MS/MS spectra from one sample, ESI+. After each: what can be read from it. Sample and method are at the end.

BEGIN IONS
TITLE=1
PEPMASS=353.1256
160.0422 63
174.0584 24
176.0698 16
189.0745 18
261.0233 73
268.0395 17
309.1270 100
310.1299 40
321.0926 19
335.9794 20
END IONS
Formula: undetermined. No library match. RT 201 s.

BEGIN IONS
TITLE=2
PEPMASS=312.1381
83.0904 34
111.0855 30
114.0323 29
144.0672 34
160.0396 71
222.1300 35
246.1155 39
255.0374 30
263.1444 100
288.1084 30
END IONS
Tentative formulas, best first: C17H18N3O3+ (score 0.09, explains 50%); C15H23NO4P+ (score 0.08, explains 37%). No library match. RT 148 s.

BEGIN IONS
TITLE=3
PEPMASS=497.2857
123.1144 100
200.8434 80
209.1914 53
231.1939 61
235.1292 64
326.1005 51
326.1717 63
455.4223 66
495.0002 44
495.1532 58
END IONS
Ion formula probably C28H43NaO4P+. This ion alone may not settle the call. RT 559 s.

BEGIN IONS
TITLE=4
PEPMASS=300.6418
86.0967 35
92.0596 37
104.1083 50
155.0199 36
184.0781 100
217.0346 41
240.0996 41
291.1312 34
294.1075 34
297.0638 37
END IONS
Small ions: 86.0967 C5H12N+. Possible markers: 86.0967 (leucine or isoleucine immonium). Formula: undetermined. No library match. RT 345 s.

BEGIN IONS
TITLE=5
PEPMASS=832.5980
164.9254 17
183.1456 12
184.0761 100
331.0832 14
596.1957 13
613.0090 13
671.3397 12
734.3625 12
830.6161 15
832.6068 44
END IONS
Ion formula probably C46H84NNaO8P+. This ion alone may not settle the call. RT 431 s.

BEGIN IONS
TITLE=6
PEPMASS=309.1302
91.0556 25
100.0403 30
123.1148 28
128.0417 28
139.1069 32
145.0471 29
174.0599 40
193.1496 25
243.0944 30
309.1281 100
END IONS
Small ions: 100.0403 C4H6NO2+. Formula: undetermined. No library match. RT 191 s.

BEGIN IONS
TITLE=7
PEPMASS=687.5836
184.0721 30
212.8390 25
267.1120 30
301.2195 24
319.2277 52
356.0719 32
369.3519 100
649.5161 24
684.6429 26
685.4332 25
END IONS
Formula: undetermined. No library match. RT 541 s.

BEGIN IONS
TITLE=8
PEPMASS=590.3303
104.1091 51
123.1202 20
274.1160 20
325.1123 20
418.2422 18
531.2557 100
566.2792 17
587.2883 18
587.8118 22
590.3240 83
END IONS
Losses from the precursor: C3H9N to 531.2557. Ion formula probably C30H50NNaO7P+. This ion alone may not settle the call. RT 345 s.

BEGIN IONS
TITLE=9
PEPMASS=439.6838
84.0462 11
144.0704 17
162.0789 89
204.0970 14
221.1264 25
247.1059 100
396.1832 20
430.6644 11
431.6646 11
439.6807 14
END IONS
Small ions: 84.0462 C4H6NO+. Formula: undetermined. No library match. RT 116 s.

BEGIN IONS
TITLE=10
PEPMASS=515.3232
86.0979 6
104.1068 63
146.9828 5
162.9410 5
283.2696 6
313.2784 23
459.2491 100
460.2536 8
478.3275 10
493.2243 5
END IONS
Small ions: 104.1068 C5H14NO+, 86.0979 C5H12N+. Possible markers: 104.1068 (choline). Formula: undetermined. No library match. RT 361 s.

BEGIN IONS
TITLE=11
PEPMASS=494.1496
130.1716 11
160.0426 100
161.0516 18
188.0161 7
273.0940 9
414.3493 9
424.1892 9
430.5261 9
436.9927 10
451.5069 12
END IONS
Tentative formulas, best first: C23H28NO9S+ (score 0.09, explains 52%). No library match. RT 225 s.

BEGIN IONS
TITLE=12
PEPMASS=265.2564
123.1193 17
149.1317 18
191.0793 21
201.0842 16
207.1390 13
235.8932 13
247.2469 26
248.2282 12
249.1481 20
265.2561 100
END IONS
Losses from the precursor: H2O to 247.2469. Ion formula probably C18H33O+. This ion alone may not settle the call. RT 450 s.

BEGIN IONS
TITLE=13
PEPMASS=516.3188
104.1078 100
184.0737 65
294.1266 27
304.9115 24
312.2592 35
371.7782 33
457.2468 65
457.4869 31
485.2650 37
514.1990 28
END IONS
Losses from the precursor: C3H9N to 457.2468. Small ions: 104.1078 C5H14NO+. Possible markers: 104.1078 (choline). Formula: undetermined. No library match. RT 334 s.

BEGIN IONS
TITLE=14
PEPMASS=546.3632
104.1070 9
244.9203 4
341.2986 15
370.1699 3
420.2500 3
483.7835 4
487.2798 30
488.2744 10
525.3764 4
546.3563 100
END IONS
A weak lead: LPC 18:0, C26H54NO7P, [M+Na]+. This scan alone may not settle the call. Confidence 0.54. RT 407 s.

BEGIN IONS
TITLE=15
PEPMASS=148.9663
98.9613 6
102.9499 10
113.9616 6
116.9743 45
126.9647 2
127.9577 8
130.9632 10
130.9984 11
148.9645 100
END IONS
Reads as inorganic or metal-containing ion. Confidence 0.80. RT 599 s.

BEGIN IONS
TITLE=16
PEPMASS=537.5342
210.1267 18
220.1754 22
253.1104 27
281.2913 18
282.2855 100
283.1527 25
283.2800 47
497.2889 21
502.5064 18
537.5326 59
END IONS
Ion formula probably C34H69N2O2+. This scan alone may not settle the call. Much of the strong signal is not assigned to this ion. RT 544 s.

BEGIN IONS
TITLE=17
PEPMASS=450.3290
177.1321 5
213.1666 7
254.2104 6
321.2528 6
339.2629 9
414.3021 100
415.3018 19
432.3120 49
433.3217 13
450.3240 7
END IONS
Likely Glycoursodeoxycholic acid, CC(CCC(=O)NCC(=O)O)C1CCC2C3C(O)CC4CC(O)CCC4(C)C3CCC12C or a close isomer (C26H43NO5, [M+H]+). Confidence 0.81. RT 285 s.
Possible structures for C26H43NO5 [M+H]+ (probability): glycodeoxycholic acid, CC(CCC(=O)NCC(=O)O)C1CCC2C3CCC4CC(O)CCC4(C)C3CC(O)C12C 0.16; Glycoursodeoxycholic acid, CC(CCC(=O)NCC(=O)O)C1CCC2C3C(O)CC4CC(O)CCC4(C)C3CCC12C 0.04; other 0.80

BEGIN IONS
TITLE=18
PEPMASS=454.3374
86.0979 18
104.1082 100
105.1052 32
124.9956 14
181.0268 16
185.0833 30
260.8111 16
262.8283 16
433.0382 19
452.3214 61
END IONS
Small ions: 104.1082 C5H14NO+, 86.0979 C5H12N+. Possible markers: 104.1082 (choline), 86.0979 (leucine or isoleucine immonium). Formula: undetermined. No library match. RT 335 s.

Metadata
Sample origin: Homo sapiens
Mass spectrometer: maXis
Preparation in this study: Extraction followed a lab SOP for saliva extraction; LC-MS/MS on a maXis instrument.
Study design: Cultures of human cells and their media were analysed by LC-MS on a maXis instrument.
Sample metadata: method: maXis; material: cell culture
Study: Human cell cultures
Tags: cell cultures, media
